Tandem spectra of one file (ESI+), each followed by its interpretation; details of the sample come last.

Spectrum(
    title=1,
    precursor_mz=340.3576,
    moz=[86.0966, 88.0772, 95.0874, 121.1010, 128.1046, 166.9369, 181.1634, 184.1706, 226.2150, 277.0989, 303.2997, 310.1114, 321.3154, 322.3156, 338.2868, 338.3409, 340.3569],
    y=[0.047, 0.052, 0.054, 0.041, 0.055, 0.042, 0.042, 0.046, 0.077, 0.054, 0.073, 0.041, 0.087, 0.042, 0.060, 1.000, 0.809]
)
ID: Best ion formula, uncertain: C22H46NO+. It comes off at 533 s.

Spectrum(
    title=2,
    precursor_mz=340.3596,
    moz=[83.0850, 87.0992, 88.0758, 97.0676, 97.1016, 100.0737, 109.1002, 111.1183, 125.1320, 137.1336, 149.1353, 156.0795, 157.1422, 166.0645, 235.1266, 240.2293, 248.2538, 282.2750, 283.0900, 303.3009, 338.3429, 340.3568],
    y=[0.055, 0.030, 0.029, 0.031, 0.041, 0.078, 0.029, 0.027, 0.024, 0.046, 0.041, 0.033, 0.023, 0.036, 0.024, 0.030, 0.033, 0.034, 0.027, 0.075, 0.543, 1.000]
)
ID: Best ion formula, uncertain: C22H46NO+. A better scan would help confirm this. It comes off at 534 s.

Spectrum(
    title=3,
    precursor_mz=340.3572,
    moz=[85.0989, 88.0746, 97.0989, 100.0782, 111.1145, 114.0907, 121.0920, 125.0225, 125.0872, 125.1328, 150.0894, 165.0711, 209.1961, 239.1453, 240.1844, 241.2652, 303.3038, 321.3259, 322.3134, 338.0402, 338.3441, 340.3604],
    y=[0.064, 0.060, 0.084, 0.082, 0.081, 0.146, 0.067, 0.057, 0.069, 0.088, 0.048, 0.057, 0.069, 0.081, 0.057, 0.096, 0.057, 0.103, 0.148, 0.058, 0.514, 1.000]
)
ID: No confident formula. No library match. It comes off at 537 s.

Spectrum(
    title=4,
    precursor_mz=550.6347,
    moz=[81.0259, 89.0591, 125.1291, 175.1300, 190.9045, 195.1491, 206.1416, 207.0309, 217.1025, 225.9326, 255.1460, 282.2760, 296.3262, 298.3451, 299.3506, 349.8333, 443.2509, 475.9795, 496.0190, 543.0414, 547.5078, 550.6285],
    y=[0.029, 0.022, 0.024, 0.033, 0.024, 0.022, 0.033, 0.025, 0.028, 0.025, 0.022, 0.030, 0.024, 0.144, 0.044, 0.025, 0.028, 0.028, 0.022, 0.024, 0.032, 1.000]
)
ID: No confident formula. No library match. It comes off at 537 s.

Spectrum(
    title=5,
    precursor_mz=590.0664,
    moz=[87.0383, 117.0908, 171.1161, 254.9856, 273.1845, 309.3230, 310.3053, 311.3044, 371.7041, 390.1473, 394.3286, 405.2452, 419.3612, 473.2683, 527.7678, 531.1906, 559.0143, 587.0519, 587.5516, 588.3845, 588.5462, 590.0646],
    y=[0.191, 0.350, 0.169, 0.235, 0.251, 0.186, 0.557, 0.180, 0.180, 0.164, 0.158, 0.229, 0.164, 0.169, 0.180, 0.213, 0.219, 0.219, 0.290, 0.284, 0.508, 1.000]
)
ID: Likely inorganic or metal-containing ion. A better scan would help confirm this. It comes off at 539 s.

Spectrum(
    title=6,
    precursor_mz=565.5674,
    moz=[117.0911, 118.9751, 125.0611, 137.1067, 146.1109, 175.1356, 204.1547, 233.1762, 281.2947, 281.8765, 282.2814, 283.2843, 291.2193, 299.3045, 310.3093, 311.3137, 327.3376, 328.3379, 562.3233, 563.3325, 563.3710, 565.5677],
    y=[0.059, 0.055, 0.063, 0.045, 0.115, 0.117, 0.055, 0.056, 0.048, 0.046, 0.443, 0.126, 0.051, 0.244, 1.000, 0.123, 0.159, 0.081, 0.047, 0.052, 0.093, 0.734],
    label=["C6H13O2+", "", "", "C8H13N2+", "", "C12H17N+•", "", "", "C18H37N2+", "", "", "", "", "C18H39N2O+", "C20H40NO+", "", "C20H43N2O+", "", "", "", "", "C36H73N2O2+ (precursor)"]
)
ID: Best ion formula, uncertain: C36H73N2O2+. A better scan would help confirm this. It comes off at 542 s.
Possible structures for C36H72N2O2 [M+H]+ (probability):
- N-[2-(hexadecanoylamino)ethyl]octadecanamide, CCCCCCCCCCCCCCCCCC(=O)NCCNC(=O)CCCCCCCCCCCCCCC: 0.20
- N-[4-(hexadecanoylamino)butyl]hexadecanamide, CCCCCCCCCCCCCCCC(=O)NCCCCNC(=O)CCCCCCCCCCCCCCC: 0.11
- none of these: 0.69

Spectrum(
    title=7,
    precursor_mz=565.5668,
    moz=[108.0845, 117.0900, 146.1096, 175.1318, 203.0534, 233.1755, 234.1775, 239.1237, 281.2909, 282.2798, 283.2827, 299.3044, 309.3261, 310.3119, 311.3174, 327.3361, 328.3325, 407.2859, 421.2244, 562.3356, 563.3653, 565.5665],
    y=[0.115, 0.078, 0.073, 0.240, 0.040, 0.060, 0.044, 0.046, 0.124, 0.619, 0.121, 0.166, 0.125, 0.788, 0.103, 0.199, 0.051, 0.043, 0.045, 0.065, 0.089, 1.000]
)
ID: C36H73N2O2+; most likely C36H72N2O2 as [M+H]+. No structure assigned. It comes off at 542 s.

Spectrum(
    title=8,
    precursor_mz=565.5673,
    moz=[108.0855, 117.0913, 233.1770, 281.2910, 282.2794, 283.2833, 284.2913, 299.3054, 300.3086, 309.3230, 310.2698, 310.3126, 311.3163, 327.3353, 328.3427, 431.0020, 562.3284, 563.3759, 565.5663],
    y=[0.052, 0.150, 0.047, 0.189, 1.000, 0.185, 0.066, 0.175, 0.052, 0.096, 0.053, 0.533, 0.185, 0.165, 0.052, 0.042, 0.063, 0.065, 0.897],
    label=["", "C6H13O2+", "", "", "C18H36NO+", "", "", "C18H39N2O+", "", "", "", "", "", "C20H43N2O+", "", "", "", "", "C36H73N2O2+ (precursor)"]
)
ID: Best ion formula, uncertain: C36H73N2O2+. A better scan would help confirm this. It comes off at 543 s.
Possible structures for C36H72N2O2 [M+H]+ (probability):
- N-[2-(hexadecanoylamino)ethyl]octadecanamide, CCCCCCCCCCCCCCCCCC(=O)NCCNC(=O)CCCCCCCCCCCCCCC: 0.15
- N-[4-(hexadecanoylamino)butyl]hexadecanamide, CCCCCCCCCCCCCCCC(=O)NCCCCNC(=O)CCCCCCCCCCCCCCC: 0.09
- none of these: 0.76

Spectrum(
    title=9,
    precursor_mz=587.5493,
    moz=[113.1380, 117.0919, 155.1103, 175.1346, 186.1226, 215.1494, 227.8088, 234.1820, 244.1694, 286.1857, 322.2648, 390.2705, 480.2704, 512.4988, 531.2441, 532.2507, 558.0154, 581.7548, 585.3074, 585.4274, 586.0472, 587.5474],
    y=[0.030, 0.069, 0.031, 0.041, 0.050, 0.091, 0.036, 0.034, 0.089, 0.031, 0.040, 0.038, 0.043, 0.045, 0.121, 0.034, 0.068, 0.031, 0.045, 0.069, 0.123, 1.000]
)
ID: Best ion formula, uncertain: C36H72N2NaO2+. This ion alone may not settle the call. It comes off at 545 s.

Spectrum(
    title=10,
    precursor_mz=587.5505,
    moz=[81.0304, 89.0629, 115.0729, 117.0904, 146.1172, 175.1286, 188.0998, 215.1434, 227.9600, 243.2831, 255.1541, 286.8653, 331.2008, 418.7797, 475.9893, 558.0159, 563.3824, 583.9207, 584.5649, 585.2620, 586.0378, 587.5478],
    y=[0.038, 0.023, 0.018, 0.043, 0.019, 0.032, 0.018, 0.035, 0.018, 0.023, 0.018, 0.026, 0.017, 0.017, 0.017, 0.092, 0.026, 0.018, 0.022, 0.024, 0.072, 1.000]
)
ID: Best ion formula, uncertain: C36H72N2NaO2+. This ion alone may not settle the call. It comes off at 546 s.

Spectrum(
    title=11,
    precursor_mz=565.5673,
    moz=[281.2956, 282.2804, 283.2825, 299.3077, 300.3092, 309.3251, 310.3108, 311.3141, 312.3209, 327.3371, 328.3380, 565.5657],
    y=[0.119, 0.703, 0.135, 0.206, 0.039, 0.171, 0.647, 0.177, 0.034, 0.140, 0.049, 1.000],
    label=["C18H37N2+", "C18H36NO+", "", "", "", "C20H41N2+", "C20H40NO+", "", "", "C20H43N2O+", "", "C36H73N2O2+ (precursor)"]
)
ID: Likely N-[2-(hexadecanoylamino)ethyl]octadecanamide, CCCCCCCCCCCCCCCCCC(=O)NCCNC(=O)CCCCCCCCCCCCCCC or a close isomer (C36H72N2O2, [M+H]+). Likely class: Fatty Acyls. It comes off at 547 s.
Possible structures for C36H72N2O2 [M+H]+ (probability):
- N-[2-(hexadecanoylamino)ethyl]octadecanamide, CCCCCCCCCCCCCCCCCC(=O)NCCNC(=O)CCCCCCCCCCCCCCC: 0.73
- none of these: 0.27

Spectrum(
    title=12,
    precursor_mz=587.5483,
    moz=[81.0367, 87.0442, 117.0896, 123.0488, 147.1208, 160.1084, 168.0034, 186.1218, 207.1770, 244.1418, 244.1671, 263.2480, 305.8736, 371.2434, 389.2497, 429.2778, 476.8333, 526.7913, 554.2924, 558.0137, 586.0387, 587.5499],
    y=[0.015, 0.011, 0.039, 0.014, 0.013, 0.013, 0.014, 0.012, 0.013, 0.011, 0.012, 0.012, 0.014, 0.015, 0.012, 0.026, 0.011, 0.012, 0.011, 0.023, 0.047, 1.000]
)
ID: Best ion formula, uncertain: C36H72N2NaO2+. This ion alone may not settle the call. It comes off at 547 s.

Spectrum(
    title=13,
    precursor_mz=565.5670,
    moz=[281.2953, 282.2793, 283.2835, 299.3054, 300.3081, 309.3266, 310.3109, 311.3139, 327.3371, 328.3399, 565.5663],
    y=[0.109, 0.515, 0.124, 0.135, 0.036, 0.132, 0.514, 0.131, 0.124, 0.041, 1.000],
    label=["C18H37N2+", "C18H36NO+", "", "C18H39N2O+", "", "C20H41N2+", "C20H40NO+", "", "C20H43N2O+", "", "C36H73N2O2+ (precursor)"]
)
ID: Likely N-[2-(hexadecanoylamino)ethyl]octadecanamide, CCCCCCCCCCCCCCCCCC(=O)NCCNC(=O)CCCCCCCCCCCCCCC or a close isomer (C36H72N2O2, [M+H]+). Likely class: Fatty Acyls. It comes off at 548 s.
Possible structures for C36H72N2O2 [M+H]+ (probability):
- N-[2-(hexadecanoylamino)ethyl]octadecanamide, CCCCCCCCCCCCCCCCCC(=O)NCCNC(=O)CCCCCCCCCCCCCCC: 0.73
- none of these: 0.27

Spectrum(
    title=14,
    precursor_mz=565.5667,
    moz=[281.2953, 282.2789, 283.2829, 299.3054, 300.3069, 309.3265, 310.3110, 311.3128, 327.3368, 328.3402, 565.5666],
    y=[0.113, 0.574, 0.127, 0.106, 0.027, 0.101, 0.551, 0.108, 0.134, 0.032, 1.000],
    label=["C18H37N2+", "C18H36NO+", "", "C18H39N2O+", "", "C20H41N2+", "C20H40NO+", "", "C20H43N2O+", "", "C36H73N2O2+ (precursor)"]
)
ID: Likely N-[2-(hexadecanoylamino)ethyl]octadecanamide, CCCCCCCCCCCCCCCCCC(=O)NCCNC(=O)CCCCCCCCCCCCCCC or a close isomer (C36H72N2O2, [M+H]+). It comes off at 548 s.
Possible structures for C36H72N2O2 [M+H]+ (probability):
- N-[2-(hexadecanoylamino)ethyl]octadecanamide, CCCCCCCCCCCCCCCCCC(=O)NCCNC(=O)CCCCCCCCCCCCCCC: 0.73
- none of these: 0.27

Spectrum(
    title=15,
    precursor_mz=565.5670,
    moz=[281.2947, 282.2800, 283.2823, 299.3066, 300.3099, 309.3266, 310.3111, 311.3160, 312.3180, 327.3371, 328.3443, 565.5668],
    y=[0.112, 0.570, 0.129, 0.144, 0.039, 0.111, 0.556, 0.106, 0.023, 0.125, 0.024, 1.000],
    label=["C18H37N2+", "C18H36NO+", "", "C18H39N2O+", "", "C20H41N2+", "C20H40NO+", "", "", "C20H43N2O+", "", "C36H73N2O2+ (precursor)"]
)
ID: Likely N-[2-(hexadecanoylamino)ethyl]octadecanamide, CCCCCCCCCCCCCCCCCC(=O)NCCNC(=O)CCCCCCCCCCCCCCC or a close isomer (C36H72N2O2, [M+H]+). It comes off at 549 s.
Possible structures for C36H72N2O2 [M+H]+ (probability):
- N-[2-(hexadecanoylamino)ethyl]octadecanamide, CCCCCCCCCCCCCCCCCC(=O)NCCNC(=O)CCCCCCCCCCCCCCC: 0.73
- none of these: 0.27

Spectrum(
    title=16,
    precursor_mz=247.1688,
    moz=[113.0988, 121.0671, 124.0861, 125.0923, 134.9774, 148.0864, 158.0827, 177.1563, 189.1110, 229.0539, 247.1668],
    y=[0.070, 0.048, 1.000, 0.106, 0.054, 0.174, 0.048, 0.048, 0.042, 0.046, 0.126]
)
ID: Best ion formula, uncertain: C16H23O2+. A better scan would help confirm this. Much of the strong signal is not assigned to this ion. It comes off at 551 s.

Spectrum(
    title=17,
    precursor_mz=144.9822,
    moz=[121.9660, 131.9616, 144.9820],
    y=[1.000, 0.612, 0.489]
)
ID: Likely inorganic or metal-containing ion. It comes off at 559 s.

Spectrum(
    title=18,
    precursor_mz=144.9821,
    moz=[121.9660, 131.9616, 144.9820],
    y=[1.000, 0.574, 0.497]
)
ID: Likely inorganic or metal-containing ion. It comes off at 560 s.

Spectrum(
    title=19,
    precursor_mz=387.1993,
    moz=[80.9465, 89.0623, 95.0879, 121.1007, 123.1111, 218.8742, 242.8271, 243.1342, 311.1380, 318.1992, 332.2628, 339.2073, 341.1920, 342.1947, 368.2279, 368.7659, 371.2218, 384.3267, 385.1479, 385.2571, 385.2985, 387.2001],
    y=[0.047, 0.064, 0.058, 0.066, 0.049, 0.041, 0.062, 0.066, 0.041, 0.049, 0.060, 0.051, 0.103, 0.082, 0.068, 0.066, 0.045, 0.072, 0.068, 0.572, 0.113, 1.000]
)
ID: Losses from the precursor: CH2O2 to 341.1920. No confident formula. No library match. It comes off at 565 s.

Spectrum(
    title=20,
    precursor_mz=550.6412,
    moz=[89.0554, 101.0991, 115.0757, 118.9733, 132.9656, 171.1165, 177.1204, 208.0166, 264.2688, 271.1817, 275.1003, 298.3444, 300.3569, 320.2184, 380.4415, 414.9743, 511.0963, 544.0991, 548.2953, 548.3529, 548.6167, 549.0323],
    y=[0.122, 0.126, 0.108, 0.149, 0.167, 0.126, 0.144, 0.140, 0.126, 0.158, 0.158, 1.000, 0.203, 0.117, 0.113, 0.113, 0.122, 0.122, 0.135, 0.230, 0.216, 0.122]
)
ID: No confident formula. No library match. It comes off at 577 s.

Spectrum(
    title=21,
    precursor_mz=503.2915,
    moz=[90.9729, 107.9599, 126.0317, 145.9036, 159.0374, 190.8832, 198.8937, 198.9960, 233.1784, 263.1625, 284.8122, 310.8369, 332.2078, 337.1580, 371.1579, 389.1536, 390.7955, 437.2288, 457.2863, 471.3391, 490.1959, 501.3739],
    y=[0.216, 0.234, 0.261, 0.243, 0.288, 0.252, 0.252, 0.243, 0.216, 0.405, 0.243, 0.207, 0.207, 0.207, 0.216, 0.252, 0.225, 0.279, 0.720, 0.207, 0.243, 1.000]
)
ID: Losses from the precursor: CH2O2 to 457.2863. No confident formula. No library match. It comes off at 580 s.

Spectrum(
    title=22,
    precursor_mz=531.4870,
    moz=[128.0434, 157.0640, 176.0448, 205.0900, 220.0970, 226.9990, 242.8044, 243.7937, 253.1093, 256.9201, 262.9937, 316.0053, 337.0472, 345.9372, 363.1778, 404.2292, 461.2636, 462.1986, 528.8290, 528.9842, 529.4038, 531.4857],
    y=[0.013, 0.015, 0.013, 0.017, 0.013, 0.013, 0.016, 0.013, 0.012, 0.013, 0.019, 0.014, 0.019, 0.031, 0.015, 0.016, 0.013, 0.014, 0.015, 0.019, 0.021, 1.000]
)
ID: Best ion formula, uncertain: C32H64N2NaO2+. This ion alone may not settle the call. It comes off at 583 s.

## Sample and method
Mass spectrometer: maXis
Study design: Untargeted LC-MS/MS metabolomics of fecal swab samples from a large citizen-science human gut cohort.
Run type: blank
Study: AmericanGut3K dataset
